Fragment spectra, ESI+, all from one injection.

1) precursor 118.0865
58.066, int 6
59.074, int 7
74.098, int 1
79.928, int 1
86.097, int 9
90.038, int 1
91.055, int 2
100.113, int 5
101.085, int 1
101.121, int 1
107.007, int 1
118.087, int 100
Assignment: Fragments with one fitting formula: 86.097 C5H12N+. It comes off at 1.2 min.

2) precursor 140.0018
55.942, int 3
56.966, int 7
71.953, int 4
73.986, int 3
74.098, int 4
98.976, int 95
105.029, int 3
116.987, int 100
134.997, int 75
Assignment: Likely inorganic or metal-containing ion. It comes off at 1.2 min.

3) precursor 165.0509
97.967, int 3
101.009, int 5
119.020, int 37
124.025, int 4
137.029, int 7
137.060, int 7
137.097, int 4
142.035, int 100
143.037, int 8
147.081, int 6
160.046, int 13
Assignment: Reads as magnesium adduct ion (MgC6H9N2O2+). It comes off at 1.2 min.

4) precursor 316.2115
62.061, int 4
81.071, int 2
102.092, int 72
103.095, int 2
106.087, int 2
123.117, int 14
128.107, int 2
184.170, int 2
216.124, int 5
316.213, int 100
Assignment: Fragments with one fitting formula: 123.117 C9H15+, 102.092 C5H12NO+. It comes off at 1.4 min.

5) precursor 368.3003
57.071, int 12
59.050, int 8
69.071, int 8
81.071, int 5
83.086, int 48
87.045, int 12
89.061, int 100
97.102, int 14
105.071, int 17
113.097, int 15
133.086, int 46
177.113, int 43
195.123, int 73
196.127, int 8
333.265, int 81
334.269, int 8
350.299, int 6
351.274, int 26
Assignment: Fragments with one fitting formula: 133.086 C6H13O3+, 113.097 C7H13O+, 105.071 C8H9+, 97.102 C7H13+, 89.061 C4H9O2+, 87.045 C4H7O2+, 83.086 C6H11+, 81.071 C6H9+, 69.071 C5H9+. It comes off at 1.4 min.

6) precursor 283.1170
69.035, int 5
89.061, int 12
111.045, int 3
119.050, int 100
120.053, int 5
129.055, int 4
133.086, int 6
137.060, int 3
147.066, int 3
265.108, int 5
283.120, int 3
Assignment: Fragments with one fitting formula: 133.086 C6H13O3+, 89.061 C4H9O2+. It comes off at 1.4 min.

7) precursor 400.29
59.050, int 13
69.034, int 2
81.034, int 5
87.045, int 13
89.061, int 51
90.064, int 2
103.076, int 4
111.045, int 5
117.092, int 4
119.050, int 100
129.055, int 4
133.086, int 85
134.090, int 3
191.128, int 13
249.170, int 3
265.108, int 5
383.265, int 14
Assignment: Fragments with one fitting formula: 133.086 C6H13O3+, 111.045 C6H7O2+, 89.061 C4H9O2+, 87.045 C4H7O2+, 81.034 C5H5O+. It comes off at 1.4 min.

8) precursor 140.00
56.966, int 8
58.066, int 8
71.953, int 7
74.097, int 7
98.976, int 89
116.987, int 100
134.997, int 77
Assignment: Likely inorganic or metal-containing ion. It comes off at 1.8 min.

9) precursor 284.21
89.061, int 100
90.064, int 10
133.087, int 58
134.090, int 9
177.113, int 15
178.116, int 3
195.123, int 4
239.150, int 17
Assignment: Not annotated. It comes off at 1.9 min.

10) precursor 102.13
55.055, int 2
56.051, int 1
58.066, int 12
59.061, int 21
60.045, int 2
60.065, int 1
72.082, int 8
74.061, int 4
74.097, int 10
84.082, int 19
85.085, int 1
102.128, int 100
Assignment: Fragments with one fitting formula: 72.082 C4H10N+. It comes off at 2.1 min.

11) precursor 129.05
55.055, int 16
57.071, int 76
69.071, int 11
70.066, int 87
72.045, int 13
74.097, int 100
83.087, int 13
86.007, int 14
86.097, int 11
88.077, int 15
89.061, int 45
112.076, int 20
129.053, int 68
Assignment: Fragments with one fitting formula: 70.066 C4H8N+, 69.071 C5H9+. It comes off at 2.1 min.

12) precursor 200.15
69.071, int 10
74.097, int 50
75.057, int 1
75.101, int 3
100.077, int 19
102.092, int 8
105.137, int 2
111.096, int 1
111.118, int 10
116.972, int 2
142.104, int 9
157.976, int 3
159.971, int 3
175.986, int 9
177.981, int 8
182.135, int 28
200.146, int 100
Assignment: No annotation. It comes off at 2.2 min.

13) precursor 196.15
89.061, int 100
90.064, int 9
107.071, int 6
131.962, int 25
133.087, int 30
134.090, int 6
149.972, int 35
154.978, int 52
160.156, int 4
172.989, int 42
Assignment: Unassigned. It comes off at 2.2 min.

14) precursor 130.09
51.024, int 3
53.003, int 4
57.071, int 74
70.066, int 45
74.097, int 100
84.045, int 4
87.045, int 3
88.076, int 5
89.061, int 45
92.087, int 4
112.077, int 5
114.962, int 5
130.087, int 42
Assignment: Not annotated. It comes off at 2.2 min.

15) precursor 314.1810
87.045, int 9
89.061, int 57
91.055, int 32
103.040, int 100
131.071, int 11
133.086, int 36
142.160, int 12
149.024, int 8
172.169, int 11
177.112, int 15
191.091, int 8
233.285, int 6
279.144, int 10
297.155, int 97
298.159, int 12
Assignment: Reads as magnesium adduct ion (MgC12H26N4O4+). It comes off at 2.4 min.

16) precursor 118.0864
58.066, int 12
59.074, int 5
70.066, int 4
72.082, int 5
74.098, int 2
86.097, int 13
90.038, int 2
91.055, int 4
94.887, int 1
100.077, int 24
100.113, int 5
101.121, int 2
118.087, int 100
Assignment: Fragments with one fitting formula: 100.077 C5H10NO+, 86.097 C5H12N+, 72.082 C4H10N+. It comes off at 2.4 min.

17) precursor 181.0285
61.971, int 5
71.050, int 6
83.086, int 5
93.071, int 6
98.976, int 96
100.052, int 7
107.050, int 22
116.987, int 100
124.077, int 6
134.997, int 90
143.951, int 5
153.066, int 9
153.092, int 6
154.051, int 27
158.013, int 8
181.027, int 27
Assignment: Likely inorganic or metal-containing ion. It comes off at 2.4 min.

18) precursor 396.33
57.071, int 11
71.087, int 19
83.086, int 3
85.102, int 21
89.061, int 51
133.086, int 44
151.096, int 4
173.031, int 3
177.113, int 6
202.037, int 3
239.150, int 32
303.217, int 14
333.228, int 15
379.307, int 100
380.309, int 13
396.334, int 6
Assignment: Fragments with one fitting formula: 133.086 C6H13O3+, 89.061 C4H9O2+, 85.102 C6H13+, 71.087 C5H11+. It comes off at 2.4 min.

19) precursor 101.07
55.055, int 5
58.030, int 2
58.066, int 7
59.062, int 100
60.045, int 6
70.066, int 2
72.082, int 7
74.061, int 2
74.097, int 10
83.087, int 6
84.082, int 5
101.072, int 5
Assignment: Unknown. It comes off at 2.5 min.

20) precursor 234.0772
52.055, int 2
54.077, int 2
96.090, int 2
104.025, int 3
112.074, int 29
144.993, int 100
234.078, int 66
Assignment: Not annotated. It comes off at 2.5 min.

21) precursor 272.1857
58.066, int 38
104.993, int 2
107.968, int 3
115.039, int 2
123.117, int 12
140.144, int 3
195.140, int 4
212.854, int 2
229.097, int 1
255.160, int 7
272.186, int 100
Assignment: Fragments with one fitting formula: 140.144 C9H18N+, 123.117 C9H15+, 115.039 C5H7O3+. It comes off at 2.5 min.

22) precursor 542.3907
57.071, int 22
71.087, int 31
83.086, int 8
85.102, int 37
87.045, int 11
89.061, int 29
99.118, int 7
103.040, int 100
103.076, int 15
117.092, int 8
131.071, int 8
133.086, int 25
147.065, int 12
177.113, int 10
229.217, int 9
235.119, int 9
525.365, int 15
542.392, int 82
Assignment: Fragments with one fitting formula: 133.086 C6H13O3+, 131.071 C6H11O3+, 117.092 C6H13O2+, 103.076 C5H11O2+, 103.040 C4H7O3+, 99.118 C7H15+, 89.061 C4H9O2+, 87.045 C4H7O2+, 85.102 C6H13+, 83.086 C6H11+, 71.087 C5H11+. It comes off at 2.5 min.

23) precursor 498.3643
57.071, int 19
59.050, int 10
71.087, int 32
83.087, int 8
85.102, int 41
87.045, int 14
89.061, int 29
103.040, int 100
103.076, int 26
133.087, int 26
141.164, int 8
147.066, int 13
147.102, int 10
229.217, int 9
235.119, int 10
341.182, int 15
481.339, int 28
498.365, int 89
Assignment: Fragments with one fitting formula: 147.102 C7H15O3+, 141.164 C10H21+, 133.087 C6H13O3+, 103.076 C5H11O2+, 103.040 C4H7O3+, 89.061 C4H9O2+, 87.045 C4H7O2+, 85.102 C6H13+, 83.087 C6H11+. It comes off at 2.6 min.

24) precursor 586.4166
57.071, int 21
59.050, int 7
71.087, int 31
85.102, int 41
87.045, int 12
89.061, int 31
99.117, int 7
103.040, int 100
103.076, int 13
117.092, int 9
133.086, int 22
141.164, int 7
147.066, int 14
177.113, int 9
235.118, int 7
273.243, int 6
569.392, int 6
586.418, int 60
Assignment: Fragments with one fitting formula: 141.164 C10H21+, 133.086 C6H13O3+, 117.092 C6H13O2+, 103.076 C5H11O2+, 103.040 C4H7O3+, 99.117 C7H15+, 89.061 C4H9O2+, 87.045 C4H7O2+, 85.102 C6H13+. It comes off at 2.6 min.

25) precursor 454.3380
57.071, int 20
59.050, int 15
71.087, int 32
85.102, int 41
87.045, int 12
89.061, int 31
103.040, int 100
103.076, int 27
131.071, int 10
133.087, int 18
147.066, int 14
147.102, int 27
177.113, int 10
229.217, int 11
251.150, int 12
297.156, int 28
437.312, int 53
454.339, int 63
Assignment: Fragments with one fitting formula: 147.102 C7H15O3+, 133.087 C6H13O3+, 131.071 C6H11O3+, 103.076 C5H11O2+, 103.040 C4H7O3+, 89.061 C4H9O2+, 87.045 C4H7O2+, 85.102 C6H13+, 71.087 C5H11+. It comes off at 2.6 min.

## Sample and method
Organism: Sphingomonas_sp
MS platform: Q Exactive
Preparation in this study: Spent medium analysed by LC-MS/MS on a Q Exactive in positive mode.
Material: spent medium
Strain: URHD0057
Method: Q Exactive, positive mode, LC-MS/MS
Treatment: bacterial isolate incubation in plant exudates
Project: Avena isolates exudates uptake
MassIVE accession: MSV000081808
